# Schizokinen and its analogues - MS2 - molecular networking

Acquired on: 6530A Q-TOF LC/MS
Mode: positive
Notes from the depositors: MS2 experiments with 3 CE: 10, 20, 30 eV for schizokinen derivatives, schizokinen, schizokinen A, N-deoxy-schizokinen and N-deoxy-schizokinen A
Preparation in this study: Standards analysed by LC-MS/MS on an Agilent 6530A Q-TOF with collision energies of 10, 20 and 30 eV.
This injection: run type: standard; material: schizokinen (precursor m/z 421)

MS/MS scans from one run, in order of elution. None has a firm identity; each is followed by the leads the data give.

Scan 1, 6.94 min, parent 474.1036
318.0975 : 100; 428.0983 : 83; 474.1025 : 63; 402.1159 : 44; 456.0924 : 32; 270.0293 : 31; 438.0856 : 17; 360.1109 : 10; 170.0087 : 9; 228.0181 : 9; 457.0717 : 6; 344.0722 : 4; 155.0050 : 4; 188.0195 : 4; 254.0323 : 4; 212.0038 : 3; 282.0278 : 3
Reads as metal adduct ion. Confidence 0.79.

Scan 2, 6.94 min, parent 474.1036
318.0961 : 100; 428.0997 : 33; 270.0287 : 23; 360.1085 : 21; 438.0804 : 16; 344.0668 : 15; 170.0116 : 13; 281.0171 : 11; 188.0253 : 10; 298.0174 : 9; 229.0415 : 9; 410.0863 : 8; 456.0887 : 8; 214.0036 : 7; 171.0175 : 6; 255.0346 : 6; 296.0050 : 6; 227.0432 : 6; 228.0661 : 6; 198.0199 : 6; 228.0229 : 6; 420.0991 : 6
Reads as metal adduct ion. A better scan would help confirm this. Confidence 0.78.

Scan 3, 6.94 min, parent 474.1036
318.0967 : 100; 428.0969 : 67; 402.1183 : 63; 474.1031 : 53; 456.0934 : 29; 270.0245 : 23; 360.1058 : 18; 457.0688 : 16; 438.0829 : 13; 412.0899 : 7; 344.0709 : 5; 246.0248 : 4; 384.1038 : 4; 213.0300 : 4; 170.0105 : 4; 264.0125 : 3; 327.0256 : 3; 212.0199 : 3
Reads as metal adduct ion. A better scan would help confirm this. Confidence 0.78.
